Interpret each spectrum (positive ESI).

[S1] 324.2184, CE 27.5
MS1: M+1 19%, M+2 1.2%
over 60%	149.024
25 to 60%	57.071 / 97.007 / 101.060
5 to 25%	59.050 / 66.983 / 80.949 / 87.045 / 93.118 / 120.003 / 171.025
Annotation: Ion C18H30NO4+, likely [M+NH4]+ of C18H26O4; structure open. Eluted at 0.0 min.
Candidates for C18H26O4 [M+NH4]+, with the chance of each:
2-O-heptyl 1-O-propyl benzene-1,2-dicarboxylate, CCCCCCCOC(=O)c1ccccc1C(=O)OCCC, p=16%
CCCOC(=O)c1ccccc1C(=O)OC(C(C)C)C(C)C, p=6%
4-O-heptyl 1-O-propyl benzene-1,4-dicarboxylate, CCCCCCCOC(=O)c1ccc(C(=O)OCCC)cc1, p=5%
3-O-heptyl 1-O-propyl benzene-1,3-dicarboxylate, CCCCCCCOC(=O)c1cccc(C(=O)OCCC)c1, p=3%
something else, p=70%
Peak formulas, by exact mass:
149.024 = C8H5O3+ (C10H25NO lost)
101.060 = C5H9O2+
87.045 = C4H7O2+
59.050 = C3H7O+
57.071 = C4H9+

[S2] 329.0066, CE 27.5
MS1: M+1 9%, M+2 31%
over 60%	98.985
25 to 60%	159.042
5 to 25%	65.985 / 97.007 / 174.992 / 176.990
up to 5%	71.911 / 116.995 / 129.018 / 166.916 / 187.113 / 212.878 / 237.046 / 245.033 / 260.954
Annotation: Tentative composition C9H19Cl3O4P+. The selected precursor is its M+2 isotope peak. Eluted at 0.0 min.

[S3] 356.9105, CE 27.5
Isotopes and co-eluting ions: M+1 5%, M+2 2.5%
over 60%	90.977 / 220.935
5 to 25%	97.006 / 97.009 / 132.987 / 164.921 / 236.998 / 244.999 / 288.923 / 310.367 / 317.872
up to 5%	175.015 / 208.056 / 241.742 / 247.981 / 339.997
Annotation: Reads as inorganic or metal-containing ion. A better scan would help confirm this. Eluted at 0.1 min.

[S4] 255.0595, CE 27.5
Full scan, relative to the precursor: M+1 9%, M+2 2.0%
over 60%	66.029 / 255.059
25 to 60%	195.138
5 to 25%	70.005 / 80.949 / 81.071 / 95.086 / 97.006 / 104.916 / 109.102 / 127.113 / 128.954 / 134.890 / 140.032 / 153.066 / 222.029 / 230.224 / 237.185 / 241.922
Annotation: By mass alone: 153.066 C7H9N2O2+. Eluted at 0.1 min.

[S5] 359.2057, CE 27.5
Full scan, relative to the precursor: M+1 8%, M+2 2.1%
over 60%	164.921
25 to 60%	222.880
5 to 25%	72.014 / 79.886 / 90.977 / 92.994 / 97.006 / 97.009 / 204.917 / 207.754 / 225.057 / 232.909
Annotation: Tentative composition C21H28NO4+. The selected precursor is its M+1 isotope peak. Eluted at 0.1 min.

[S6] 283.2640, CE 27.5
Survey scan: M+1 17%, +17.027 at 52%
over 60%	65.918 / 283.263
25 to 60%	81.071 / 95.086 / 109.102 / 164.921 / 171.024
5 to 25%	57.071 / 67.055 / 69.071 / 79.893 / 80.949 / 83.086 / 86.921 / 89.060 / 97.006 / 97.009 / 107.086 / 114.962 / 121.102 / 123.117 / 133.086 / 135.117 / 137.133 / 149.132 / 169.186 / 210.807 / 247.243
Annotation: Ion C18H35O2+, likely [M+H]+ of C18H34O2; structure open. Eluted at 0.1 min.

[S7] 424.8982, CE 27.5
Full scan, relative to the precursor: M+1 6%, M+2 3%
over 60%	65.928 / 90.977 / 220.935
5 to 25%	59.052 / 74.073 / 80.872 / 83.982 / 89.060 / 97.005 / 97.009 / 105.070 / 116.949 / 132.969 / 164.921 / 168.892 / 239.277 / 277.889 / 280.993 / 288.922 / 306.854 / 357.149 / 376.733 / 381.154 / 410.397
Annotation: Reads as inorganic or metal-containing ion. Eluted at 0.1 min.

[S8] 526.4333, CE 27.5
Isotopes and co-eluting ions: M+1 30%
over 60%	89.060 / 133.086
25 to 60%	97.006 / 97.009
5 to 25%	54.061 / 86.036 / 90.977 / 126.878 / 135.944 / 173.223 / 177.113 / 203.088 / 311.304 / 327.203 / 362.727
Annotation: Ion C27H60NO8+, likely [M+NH4]+ of C27H56O8; structure open. A better scan would help confirm this. Eluted at 0.1 min.
Candidates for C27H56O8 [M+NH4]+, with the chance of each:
CCCCCCCCCCCCCOCCOCCOCCOCCOCCOCCOCCO, p=22%
CC(C)CCCCCCCCCCOCCOCCOCCOCCOCCOCCOCCO, p=6%
CCCCCCCCCCCC(C)OCCOCCOCCOCCOCCOCCOCCO (in silico), p=3%
something else, p=69%
Peak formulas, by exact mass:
327.203 = C14H31O8+ (C13H29N lost)

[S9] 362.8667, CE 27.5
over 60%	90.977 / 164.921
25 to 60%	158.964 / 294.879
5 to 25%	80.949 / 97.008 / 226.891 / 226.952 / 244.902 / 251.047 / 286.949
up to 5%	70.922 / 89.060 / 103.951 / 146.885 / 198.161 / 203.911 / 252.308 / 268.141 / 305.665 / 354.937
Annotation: Reads as inorganic or metal-containing ion. The spectrum may be mixed. Eluted at 0.1 min.

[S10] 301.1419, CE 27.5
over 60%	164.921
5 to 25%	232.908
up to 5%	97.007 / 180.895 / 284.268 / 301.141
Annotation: The ion is C16H22NaO4+. Another ion of the same compound would help confirm this. Much of the strong signal is not assigned to this ion. The spectrum may be mixed. Eluted at 0.1 min.

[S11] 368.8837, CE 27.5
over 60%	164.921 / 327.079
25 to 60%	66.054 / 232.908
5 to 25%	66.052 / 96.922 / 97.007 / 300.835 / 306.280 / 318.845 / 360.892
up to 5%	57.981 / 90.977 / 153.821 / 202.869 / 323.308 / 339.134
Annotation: Reads as inorganic or metal-containing ion. The spectrum may be mixed. Eluted at 0.1 min.

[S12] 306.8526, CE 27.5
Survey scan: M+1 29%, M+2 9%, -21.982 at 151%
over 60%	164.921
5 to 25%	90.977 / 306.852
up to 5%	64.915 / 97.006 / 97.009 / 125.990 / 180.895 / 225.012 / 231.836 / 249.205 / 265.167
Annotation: Reads as inorganic or metal-containing ion. Eluted at 0.2 min.

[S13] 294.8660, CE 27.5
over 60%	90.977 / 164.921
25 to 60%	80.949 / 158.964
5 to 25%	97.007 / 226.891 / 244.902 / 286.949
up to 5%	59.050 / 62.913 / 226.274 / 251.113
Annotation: Reads as inorganic or metal-containing ion. The spectrum may be mixed. Eluted at 0.2 min.

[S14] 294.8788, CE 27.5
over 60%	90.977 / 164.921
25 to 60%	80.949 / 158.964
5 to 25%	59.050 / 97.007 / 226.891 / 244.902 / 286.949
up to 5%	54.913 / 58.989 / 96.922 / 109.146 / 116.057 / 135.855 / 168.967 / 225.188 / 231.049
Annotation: Reads as inorganic or metal-containing ion. The spectrum may be mixed. Eluted at 0.2 min.

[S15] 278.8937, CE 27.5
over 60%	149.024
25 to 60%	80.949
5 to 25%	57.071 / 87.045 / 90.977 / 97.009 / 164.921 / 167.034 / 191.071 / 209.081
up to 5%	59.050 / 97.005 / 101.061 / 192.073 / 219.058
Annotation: Unassigned. The spectrum may be mixed. Eluted at 0.2 min.

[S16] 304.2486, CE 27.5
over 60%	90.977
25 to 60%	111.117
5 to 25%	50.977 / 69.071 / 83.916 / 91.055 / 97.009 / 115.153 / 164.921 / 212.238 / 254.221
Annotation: Tentative composition C16H34NO4+. The call may need more than this one scan. Much of the strong signal is not assigned to this ion. The spectrum may be mixed. Eluted at 0.2 min.

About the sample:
Sample origin: Homo sapiens
Instrument: Thermo Q Exactive Orbitrap
Study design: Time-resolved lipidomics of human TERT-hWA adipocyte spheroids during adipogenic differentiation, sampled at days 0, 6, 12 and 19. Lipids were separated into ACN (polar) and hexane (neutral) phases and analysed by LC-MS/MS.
Extract: hexane phase
Method: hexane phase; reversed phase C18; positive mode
Strain: TERT-hWA
Time: day 6
Material: Adipocyte spheroids
Treatment: adipogenic differentiation cocktail
Data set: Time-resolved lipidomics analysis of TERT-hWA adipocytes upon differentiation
